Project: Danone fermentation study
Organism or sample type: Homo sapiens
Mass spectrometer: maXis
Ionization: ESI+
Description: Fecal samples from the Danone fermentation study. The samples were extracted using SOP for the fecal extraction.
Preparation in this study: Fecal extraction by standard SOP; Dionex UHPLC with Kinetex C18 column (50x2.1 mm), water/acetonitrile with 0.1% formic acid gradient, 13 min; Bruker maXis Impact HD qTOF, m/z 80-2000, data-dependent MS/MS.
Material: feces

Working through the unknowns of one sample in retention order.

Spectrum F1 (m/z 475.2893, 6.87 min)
473.321 252
439.320 92
414.344 73
401.217 136 C20H33O8+ loss of C4H10O
373.213 73
346.164 67
346.122 69
345.162 118
328.134 69
327.145 86
299.153 363
272.081 88
271.243 63
271.081 999
271.025 86
243.085 187 C11H15O6+
217.019 80
215.018 386 C8H7O7+
210.117 71
197.084 63
193.173 71
187.022 669 C7H7O6+
169.013 913 C7H5O5+
165.128 92
159.027 493
142.021 99
141.018 711 C6H5O4+
123.007 657
Annotation: Ion C24H43O9+, likely [M+H]+ of C24H42O9; structure open. (p = 0.93).
Ranked candidates for C24H42O9 [M+H]+: CCCCOC(=O)CC(C(=O)OCCCC)C(C(=O)OCCCC)C(O)C(=O)OCCCC (in silico) 0.15; something else 0.85

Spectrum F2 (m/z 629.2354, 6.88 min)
629.236 999 precursor
627.407 25
612.483 17
611.475 40
508.196 32
507.198 58 C27H32NaO8+ loss of C7H6O2
467.357 11
415.255 24
410.126 55
409.125 156
395.124 13 C24H20NaO4+
385.163 19
338.110 22 C27H14+•
337.107 31 C20H17O5+
327.200 13
325.197 109
301.212 12 C18H30NaO2+
262.117 15
261.108 125 C13H18NaO4+
189.013 15
177.117 12
163.073 34 C8H12NaO2+
134.087 13
133.085 39
113.135 13
89.058 53
87.045 18
85.100 12 C6H13+
Annotation: Tentative composition C34H38NaO10+. (p = 0.65)

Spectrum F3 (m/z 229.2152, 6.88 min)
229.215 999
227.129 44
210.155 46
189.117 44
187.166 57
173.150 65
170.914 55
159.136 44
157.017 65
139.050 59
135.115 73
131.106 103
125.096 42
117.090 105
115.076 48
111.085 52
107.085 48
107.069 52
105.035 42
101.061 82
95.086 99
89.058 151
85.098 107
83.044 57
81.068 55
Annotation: The ion is C14H29O2+. This scan alone may not settle the call.

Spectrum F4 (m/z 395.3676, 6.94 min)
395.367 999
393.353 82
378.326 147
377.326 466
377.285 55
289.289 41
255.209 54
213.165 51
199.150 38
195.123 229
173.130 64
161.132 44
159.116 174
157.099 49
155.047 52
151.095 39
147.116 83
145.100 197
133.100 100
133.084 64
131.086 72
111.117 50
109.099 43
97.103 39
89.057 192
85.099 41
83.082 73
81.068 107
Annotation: Tentative composition C29H47+. This scan alone may not settle the call.

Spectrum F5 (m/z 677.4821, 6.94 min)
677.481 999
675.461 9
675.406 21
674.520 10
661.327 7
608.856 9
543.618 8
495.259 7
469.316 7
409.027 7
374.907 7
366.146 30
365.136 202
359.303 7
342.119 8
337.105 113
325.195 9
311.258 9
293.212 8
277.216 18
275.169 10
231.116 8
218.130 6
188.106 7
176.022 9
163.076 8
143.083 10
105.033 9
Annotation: Tentative composition C34H70NaO11+. Another ion of the same compound would help confirm this.

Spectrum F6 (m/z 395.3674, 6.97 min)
395.367 999 precursor
377.326 43
275.275 23
255.210 42 C19H27+ loss of C10H20
241.195 33 C18H25+ loss of C11H22
213.163 25 C16H21+ loss of C13H26
199.148 33 C15H19+ loss of C14H28
195.122 26
187.148 19 C14H19+
173.132 42 C13H17+
161.132 26 C12H17+
159.116 140 C12H15+
157.101 30 C12H13+
147.116 72 C11H15+
146.105 24
145.101 136 C11H13+
137.132 19 C10H17+
133.099 84
131.084 32
123.116 23 C9H15+
119.085 23 C9H11+
111.115 26
109.101 27 C8H13+
105.068 23
97.100 20 C7H13+
95.085 46 C7H11+
85.100 34
81.068 96
Annotation: Tentative composition C29H47+. Likely class: Steroids and steroid derivatives. (p = 0.88).
Ranked candidates: Ikshusterol, CCC(CCC(C)C1CCC2C3C(O)C=C4CC(O)CCC4(C)C3CCC12C)C(C)C as [M+H-2H2O]+ 0.19; Stigmast-4-ene-3,6-diol, CCC(CCC(C)C1CCC2C3CC(O)C4=CC(O)CCC4(C)C3CCC12C)C(C)C as [M+H-2H2O]+ 0.04; CCC(CCC(C)C1CCC2C3C=CC4=CC=CCC4(C)C3CCC12C)C(C)C as [M+H]+ 0.04; something else 0.73

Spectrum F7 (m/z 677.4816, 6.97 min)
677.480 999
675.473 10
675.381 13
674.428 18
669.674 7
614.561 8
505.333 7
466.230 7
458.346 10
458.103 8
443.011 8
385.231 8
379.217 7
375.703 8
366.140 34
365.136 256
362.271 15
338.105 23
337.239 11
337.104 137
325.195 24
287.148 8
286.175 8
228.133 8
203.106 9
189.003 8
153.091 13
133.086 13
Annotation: Tentative composition C34H70NaO11+. Another ion of the same compound would help confirm this.

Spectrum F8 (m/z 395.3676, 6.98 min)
395.367 999 precursor
377.326 23
289.287 22 C21H37+ loss of C8H10
275.275 27
255.207 29
241.195 28 C18H25+ loss of C11H22
213.164 25 C16H21+ loss of C13H26
199.147 32
195.124 31
173.134 43
161.134 28
159.116 123 C12H15+
157.100 45 C12H13+
147.116 60 C11H15+
145.101 161 C11H13+
135.116 19 C10H15+
134.105 19
133.101 78 C10H13+
131.085 44 C10H11+
119.085 21 C9H11+
117.067 21
111.117 27 C8H15+
109.100 26
97.100 20 C7H13+
95.085 40 C7H11+
93.068 23
85.100 25 C6H13+
81.068 79
Annotation: Tentative composition C29H47+. (p = 0.88).
Ranked candidates: Ikshusterol, CCC(CCC(C)C1CCC2C3C(O)C=C4CC(O)CCC4(C)C3CCC12C)C(C)C as [M+H-2H2O]+ 0.19; Stigmast-4-ene-3,6-diol, CCC(CCC(C)C1CCC2C3CC(O)C4=CC(O)CCC4(C)C3CCC12C)C(C)C as [M+H-2H2O]+ 0.04; CCC(CCC(C)C1CCC2C3C=CC4=CC=CCC4(C)C3CCC12C)C(C)C as [M+H]+ 0.04; something else 0.73

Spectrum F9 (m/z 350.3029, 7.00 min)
350.303 999 precursor
333.297 364
332.294 957 C22H38NO+ loss of H2O
305.295 171
304.300 620 C21H38N+ loss of CH2O2
293.137 58
281.307 58
267.020 63
248.199 85
234.189 58
217.082 65
208.169 75 C13H22NO+ loss of C9H18O
206.152 65
204.180 60
193.036 68
183.216 98
166.123 80
164.105 78
151.096 339
149.082 58
146.010 60
133.086 125
124.071 151
113.095 70
110.058 151
109.077 63
98.057 83
95.086 63 C7H11+
Annotation: Tentative composition C22H40NO2+. This scan alone may not settle the call. (p = 0.83)

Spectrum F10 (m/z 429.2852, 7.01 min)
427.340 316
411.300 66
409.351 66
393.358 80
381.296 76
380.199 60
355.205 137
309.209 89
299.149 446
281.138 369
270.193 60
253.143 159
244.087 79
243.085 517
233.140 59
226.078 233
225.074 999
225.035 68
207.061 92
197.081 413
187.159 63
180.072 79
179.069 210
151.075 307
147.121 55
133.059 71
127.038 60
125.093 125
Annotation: The ion is C23H41O7+. This scan alone may not settle the call.

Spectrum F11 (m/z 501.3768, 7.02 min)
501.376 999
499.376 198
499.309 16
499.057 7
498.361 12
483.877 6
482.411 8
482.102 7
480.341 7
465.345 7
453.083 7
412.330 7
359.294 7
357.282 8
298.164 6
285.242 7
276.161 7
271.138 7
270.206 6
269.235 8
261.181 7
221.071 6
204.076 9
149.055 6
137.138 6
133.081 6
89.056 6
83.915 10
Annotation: Tentative composition C26H54NaO7+. Another ion of the same compound would help confirm this.

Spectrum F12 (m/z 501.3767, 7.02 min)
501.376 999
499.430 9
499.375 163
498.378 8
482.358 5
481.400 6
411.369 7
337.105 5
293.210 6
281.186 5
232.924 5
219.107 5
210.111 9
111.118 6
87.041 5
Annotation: Tentative composition C26H54NaO7+. Another ion of the same compound would help confirm this.

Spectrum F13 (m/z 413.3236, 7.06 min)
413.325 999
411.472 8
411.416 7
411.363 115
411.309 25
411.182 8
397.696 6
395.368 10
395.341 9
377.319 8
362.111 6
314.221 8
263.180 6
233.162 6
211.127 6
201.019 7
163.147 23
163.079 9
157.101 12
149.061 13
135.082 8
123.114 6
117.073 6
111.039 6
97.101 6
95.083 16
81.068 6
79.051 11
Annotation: Small ions: 163.147 C12H19+, 157.101 C12H13+, 97.101 C7H13+.

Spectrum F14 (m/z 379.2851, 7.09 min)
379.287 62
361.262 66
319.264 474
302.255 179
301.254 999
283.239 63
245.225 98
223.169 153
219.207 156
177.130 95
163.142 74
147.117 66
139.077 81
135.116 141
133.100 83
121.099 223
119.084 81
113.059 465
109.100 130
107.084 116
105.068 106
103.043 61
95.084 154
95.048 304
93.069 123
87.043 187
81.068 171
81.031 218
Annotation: The ion is C23H39O4+. This scan alone may not settle the call.

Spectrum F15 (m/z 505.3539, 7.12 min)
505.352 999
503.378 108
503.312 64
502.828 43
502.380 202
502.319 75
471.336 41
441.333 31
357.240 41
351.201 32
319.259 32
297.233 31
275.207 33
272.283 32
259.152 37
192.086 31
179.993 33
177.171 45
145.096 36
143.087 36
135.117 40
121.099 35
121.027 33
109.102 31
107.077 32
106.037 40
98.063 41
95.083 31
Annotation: Tentative composition C30H49O6+. This scan alone may not settle the call.

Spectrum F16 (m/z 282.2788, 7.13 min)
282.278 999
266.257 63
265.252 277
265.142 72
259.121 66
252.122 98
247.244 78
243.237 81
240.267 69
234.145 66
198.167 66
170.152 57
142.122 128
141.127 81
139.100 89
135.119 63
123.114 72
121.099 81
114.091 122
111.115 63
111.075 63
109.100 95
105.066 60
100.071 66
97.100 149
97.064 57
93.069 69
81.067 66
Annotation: Probably FA 18:1 amide, C18H35NO, as [M+H]+.

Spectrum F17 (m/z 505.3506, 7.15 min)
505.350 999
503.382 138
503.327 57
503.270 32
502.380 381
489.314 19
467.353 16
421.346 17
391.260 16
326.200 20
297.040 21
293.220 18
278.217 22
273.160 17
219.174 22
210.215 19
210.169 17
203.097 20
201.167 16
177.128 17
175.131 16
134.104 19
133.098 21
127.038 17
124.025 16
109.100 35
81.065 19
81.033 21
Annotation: Tentative composition C30H49O6+. This scan alone may not settle the call.

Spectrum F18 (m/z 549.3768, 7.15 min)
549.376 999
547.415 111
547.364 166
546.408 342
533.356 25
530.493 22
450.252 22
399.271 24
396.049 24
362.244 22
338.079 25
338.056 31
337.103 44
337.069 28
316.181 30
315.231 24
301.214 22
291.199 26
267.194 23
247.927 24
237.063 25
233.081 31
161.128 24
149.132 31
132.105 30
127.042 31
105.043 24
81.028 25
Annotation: Tentative composition C32H53O7+. This scan alone may not settle the call.

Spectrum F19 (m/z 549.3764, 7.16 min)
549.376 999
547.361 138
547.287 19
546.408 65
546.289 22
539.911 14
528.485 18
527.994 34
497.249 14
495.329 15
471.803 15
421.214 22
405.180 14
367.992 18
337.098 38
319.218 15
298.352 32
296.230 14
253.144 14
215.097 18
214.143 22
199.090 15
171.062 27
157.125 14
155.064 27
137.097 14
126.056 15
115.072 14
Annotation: Tentative composition C32H53O7+. This scan alone may not settle the call.
